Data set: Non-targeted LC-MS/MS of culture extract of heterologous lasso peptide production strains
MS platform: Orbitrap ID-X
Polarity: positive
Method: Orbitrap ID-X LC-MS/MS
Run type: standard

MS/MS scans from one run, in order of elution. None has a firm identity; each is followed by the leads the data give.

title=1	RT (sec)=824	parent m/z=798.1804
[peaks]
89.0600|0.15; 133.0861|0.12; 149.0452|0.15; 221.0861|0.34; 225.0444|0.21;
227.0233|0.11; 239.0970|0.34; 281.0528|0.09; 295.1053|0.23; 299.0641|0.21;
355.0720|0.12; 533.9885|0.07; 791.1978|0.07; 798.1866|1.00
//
By mass alone: 149.0452 C6H5N4O+, 89.0600 C4H9O2+. Possible markers: 89.0600 (polyethylene glycol unit). No confident formula. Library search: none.

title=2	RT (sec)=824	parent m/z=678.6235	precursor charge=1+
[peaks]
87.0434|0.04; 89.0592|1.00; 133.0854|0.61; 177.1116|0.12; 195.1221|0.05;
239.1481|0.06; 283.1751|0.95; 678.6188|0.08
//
By mass alone: 89.0592 C4H9O2+. Possible markers: 89.0592 (polyethylene glycol unit). No confident formula. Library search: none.

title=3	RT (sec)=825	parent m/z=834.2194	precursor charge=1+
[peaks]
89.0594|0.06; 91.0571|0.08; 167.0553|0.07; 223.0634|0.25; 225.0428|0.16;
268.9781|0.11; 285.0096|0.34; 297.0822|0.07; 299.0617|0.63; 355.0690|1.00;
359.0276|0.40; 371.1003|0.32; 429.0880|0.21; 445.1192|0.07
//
Likely siloxane background ion.

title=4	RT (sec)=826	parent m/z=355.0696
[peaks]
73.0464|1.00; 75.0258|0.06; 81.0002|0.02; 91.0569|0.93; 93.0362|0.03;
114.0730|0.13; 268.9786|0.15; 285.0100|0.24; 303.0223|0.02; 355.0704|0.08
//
Likely siloxane background ion.

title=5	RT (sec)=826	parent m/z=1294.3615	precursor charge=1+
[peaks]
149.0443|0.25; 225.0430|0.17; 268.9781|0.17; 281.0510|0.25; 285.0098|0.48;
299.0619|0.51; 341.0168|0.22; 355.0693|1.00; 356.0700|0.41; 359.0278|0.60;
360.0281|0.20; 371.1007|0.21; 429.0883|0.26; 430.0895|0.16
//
By mass alone: 149.0443 C5H9O5+. No confident formula. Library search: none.

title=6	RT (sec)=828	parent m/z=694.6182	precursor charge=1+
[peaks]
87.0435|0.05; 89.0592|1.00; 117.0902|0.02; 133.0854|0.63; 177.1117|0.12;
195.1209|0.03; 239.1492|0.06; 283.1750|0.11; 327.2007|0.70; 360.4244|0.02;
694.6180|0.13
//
By mass alone: 89.0592 C4H9O2+, 87.0435 C4H7O2+. Possible markers: 89.0592 (polyethylene glycol unit). No confident formula. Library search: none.

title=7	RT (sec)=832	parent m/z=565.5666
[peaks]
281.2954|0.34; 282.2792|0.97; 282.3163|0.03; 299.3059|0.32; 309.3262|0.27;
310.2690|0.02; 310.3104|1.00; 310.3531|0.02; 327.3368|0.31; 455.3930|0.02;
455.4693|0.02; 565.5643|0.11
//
Likely N-[2-(hexadecanoylamino)ethyl]octadecanamide, CCCCCCCCCCCCCCCCCC(=O)NCCNC(=O)CCCCCCCCCCCCCCC or a close isomer (C36H72N2O2, [M+H]+).
Assigned peaks: 565.5643 precursor; 327.3368 C20H43N2O+; 310.3104 C20H40NO+; 309.3262 C20H41N2+; 299.3059 C18H39N2O+; 282.2792 C18H36NO+; 281.2954 C18H37N2+
Candidates for C36H72N2O2 [M+H]+, with the chance of each: N-[2-(hexadecanoylamino)ethyl]octadecanamide, CCCCCCCCCCCCCCCCCC(=O)NCCNC(=O)CCCCCCCCCCCCCCC, p=0.73; not listed, p=0.27

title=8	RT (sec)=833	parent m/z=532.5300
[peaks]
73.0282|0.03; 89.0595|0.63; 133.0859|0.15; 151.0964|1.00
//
Tentatively 2-[2-(2-hexacosoxyethoxy)ethoxy]ethanol, CCCCCCCCCCCCCCCCCCCCCCCCCCOCCOCCOCCO or a related isomer (C32H66O4, [M+NH4]+).
Assigned peaks: 151.0964 C6H15O4+
Candidates for C32H66O4 [M+NH4]+, with the chance of each: 2-[2-(2-hexacosoxyethoxy)ethoxy]ethanol, CCCCCCCCCCCCCCCCCCCCCCCCCCOCCOCCOCCO, p=0.51; 1-[2-[2-(2-tridecoxyethoxy)ethoxy]ethoxy]tridecane, CCCCCCCCCCCCCOCCOCCOCCOCCCCCCCCCCCCC, p=0.06; not listed, p=0.43

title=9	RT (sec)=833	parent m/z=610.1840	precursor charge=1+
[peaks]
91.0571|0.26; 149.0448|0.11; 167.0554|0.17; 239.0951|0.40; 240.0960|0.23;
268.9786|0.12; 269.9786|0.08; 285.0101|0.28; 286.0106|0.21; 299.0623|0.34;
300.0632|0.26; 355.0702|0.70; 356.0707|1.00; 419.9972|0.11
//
Likely siloxane background ion.

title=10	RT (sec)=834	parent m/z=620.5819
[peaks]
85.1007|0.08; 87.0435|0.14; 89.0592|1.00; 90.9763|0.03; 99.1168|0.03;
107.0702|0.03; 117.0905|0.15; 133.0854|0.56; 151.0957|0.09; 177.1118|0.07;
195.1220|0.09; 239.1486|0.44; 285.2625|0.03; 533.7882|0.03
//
By mass alone: 117.0905 C6H13O2+, 89.0592 C4H9O2+, 87.0435 C4H7O2+, 85.1007 C6H13+. Possible markers: 89.0592 (polyethylene glycol unit). No confident formula. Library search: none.

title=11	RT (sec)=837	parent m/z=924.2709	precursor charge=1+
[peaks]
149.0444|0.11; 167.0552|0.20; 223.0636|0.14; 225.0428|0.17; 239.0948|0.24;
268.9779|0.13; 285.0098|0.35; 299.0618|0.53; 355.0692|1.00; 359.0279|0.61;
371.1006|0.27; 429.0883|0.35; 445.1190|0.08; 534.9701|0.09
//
Likely siloxane background ion.

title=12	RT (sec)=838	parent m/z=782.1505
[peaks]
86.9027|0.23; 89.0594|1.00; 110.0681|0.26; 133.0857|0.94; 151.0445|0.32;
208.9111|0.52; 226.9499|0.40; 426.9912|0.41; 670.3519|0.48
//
By mass alone: 89.0594 C4H9O2+. Possible markers: 89.0594 (polyethylene glycol unit). No confident formula. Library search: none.

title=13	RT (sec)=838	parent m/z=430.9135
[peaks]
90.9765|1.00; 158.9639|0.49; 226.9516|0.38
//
Likely salt cluster ion: C6H6O12Na7+.

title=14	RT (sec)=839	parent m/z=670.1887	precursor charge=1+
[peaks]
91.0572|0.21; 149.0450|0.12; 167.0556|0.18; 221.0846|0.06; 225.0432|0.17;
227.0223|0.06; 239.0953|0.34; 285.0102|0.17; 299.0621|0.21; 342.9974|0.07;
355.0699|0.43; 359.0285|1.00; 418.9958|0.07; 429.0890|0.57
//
Likely siloxane background ion.

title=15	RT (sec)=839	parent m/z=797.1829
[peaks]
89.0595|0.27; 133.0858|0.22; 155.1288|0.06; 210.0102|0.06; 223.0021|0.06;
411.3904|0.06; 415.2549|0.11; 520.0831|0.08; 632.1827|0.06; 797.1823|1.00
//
By mass alone: 155.1288 C7H15N4+, 89.0595 C4H9O2+. Possible markers: 89.0595 (polyethylene glycol unit). No confident formula. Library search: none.
